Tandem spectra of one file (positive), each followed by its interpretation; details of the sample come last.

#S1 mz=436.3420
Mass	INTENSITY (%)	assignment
57.0724	2
71.0843	4
71.0940	3
113.1339	6
149.0225	100	C8H5O3+
167.0340	14	C8H7O4+
261.1418	4
279.1588	11	C16H23O4+
301.1420	9
311.7785	3
391.2840	71	C24H39O4+ (C2H7N lost)
392.1255	4
413.2657	99
413.3063	6
419.1693	6
419.3210	18
425.3397	25
436.3427	75	C26H46NO4+ (precursor)
Call: Ion C26H46NO4+, likely [M+NH4]+ of C26H42O4; structure open. A better scan would help confirm this. It comes off at 5.1 min.

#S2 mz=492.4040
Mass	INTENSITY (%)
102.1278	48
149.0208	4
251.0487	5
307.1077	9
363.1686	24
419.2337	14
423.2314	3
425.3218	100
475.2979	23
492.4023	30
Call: Ion formula probably C30H54NO4+. A better scan would help confirm this. Much of the strong signal is not assigned to this ion. It comes off at 3.5 min.

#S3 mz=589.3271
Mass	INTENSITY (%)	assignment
59.0625	43
119.0851	2
133.0643	1
263.1266	6	C15H19O4+
307.1136	2
397.2011	7	C24H29O5+
411.1824	4	C24H27O6+
531.2740	61	C33H39O6+ (C2H6N2 lost)
553.2571	5
576.3326	19
589.3258	100	C35H45N2O6+ (precursor)
Call: Ion formula probably C35H45N2O6+. Another ion of the same compound would help confirm this. It comes off at 3.1 min.

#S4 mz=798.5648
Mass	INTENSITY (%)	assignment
149.0228	3	C8H5O3+
167.0332	1	C8H7O4+
184.0729	18	C5H15NO4P+
279.1561	1
391.2839	14	C24H39O4+
496.3416	1	C24H51NO7P+
615.4370	1	C34H64O7P+
615.4905	1	C39H68O3P+
701.5564	5
705.5536	14
739.4230	1
739.4866	1	C41H72O9P+ (C3H9N lost)
780.5537	10	C44H79NO8P+ (H2O lost)
796.0161	1
798.5621	100	C44H81NO9P+ (precursor)
Call: Ion C44H81NO9P+, likely [M+H]+ of C44H80NO9P; structure open. Likely class: Glycerophospholipids. It comes off at 5.3 min.

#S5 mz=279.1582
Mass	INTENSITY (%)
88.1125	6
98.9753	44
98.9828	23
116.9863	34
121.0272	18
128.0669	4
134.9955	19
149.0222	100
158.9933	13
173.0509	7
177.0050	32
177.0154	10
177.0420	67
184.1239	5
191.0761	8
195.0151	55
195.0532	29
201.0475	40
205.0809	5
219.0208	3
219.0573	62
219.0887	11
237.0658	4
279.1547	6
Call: Ion C16H23O4+, likely [M+H]+ of C16H22O4; structure open. Much of the strong signal is not assigned to this ion. It comes off at 5.2 min.

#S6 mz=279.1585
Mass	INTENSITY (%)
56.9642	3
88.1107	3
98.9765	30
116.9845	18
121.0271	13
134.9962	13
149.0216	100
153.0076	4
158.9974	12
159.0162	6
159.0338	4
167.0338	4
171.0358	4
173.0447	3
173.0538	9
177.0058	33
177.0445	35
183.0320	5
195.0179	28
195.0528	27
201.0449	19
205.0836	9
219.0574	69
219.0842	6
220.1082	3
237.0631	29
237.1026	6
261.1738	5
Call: Ion C16H23O4+, likely [M+H]+ of C16H22O4; structure open. Much of the strong signal is not assigned to this ion. It comes off at 3.8 min.

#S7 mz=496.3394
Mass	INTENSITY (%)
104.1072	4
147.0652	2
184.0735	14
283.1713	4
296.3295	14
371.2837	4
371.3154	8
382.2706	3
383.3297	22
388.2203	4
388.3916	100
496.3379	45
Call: Composition C24H51NO7P+; not identified further. A better scan would help confirm this. Much of the strong signal is not assigned to this ion. It comes off at 3.4 min.

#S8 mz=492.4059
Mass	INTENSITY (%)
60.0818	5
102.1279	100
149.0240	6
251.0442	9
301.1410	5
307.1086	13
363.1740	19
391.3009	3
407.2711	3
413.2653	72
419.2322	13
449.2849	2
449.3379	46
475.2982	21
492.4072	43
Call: Ion formula probably C30H54NO4+. A better scan would help confirm this. Much of the strong signal is not assigned to this ion. It comes off at 4.2 min.

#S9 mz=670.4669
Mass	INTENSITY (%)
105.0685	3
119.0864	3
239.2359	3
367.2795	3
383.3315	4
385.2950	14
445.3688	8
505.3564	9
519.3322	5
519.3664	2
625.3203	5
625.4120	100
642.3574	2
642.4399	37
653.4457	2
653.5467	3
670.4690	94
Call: Ranked ion formulas (unconfirmed): C40H64NO7+, score 0.39. Precursor loses C2H7N to 625.4120. It comes off at 5.0 min.

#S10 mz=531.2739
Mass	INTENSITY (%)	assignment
119.0858	67	C9H11+
133.0647	13	C9H9O+
135.0808	2
235.1499	3	C18H19+
243.1018	2
263.1277	10	C15H19O4+
284.2949	3
307.1187	4	C16H19O6+
397.2015	12	C24H29O5+
411.1812	6	C24H27O6+
531.2739	100	C33H39O6+ (precursor)
Call: Ion formula probably C33H39O6+. Another ion of the same compound would help confirm this. It comes off at 3.1 min.

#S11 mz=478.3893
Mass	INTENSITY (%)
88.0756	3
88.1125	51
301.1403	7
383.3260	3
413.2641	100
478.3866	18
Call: Composition C29H52NO4+; not identified further. A better scan would help confirm this. Much of the strong signal is not assigned to this ion. It comes off at 3.6 min.

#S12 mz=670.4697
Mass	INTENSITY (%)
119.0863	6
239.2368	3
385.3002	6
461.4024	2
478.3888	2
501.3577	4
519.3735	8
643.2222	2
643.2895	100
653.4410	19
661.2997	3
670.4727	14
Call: Precursor loses NH3 to 653.4410. Small ions: 119.0863 C9H11+. It comes off at 5.2 min.

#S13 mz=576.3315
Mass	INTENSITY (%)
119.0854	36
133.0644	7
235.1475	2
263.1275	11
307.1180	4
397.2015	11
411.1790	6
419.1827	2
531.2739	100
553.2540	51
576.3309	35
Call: Precursor loses C2H7N to 531.2739. Small ions: 119.0854 C9H11+. It comes off at 3.0 min.

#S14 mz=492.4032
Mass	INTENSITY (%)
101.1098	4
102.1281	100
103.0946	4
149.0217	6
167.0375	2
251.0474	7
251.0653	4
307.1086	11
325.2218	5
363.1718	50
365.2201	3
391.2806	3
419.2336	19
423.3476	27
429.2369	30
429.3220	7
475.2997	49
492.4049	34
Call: Ion formula probably C30H54NO4+. A better scan would help confirm this. It comes off at 3.7 min.

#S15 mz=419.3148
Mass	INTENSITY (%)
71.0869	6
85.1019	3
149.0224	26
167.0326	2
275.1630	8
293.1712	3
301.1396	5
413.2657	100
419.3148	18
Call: Composition C26H43O4+; not identified further. Much of the strong signal is not assigned to this ion. It comes off at 4.9 min.

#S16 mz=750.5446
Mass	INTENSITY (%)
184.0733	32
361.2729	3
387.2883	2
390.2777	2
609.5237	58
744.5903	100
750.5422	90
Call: Composition C43H77NO7P+; not identified further. It comes off at 6.8 min.

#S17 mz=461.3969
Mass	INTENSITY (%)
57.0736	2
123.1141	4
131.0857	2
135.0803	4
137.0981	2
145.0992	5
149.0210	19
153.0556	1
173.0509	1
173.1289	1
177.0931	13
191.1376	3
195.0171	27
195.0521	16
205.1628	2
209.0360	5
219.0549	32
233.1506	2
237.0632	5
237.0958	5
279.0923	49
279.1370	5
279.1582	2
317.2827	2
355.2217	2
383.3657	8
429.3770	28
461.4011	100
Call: Ion formula probably C30H53O3+. A better scan would help confirm this. Much of the strong signal is not assigned to this ion. It comes off at 5.2 min.

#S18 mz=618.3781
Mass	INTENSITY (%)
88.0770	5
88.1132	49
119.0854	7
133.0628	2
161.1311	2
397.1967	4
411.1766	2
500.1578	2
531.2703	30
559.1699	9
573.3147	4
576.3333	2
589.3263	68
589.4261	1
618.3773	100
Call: Small ions: 119.0854 C9H11+, 88.1132 C5H14N+, 88.0770 C4H10NO+. It comes off at 3.1 min.

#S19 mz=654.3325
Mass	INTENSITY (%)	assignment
337.0237	3
393.0861	4
469.1169	2
525.1799	13	C25H35O8P2+
581.2418	48	C29H43O8P2+ (C4H11N lost)
637.3032	100	C33H51O8P2+ (NH3 lost)
654.3309	18	C33H54NO8P2+ (precursor)
Call: [M+NH4]+ of C33H50O8P2; best candidate, uncertain: CC(C)(C)c1ccc(OP2(=O)OCC3(CO2)COP(=O)(Oc2ccc(C(C)(C)C)cc2C(C)(C)C)OC3)c(C(C)(C)C)c1. It comes off at 2.8 min.
Structure candidates for C33H50O8P2 [M+NH4]+, most likely first: 63% CC(C)(C)c1ccc(OP2(=O)OCC3(CO2)COP(=O)(Oc2ccc(C(C)(C)C)cc2C(C)(C)C)OC3)c(C(C)(C)C)c1 | 37% other

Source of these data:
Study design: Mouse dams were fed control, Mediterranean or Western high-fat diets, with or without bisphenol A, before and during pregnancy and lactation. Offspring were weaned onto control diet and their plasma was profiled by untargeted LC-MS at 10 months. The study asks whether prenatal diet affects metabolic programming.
Run type: pooled QC
Title: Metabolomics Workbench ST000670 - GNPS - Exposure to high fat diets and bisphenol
Tags: Metabolomics Workbench, ST000670, MS analysis
MassIVE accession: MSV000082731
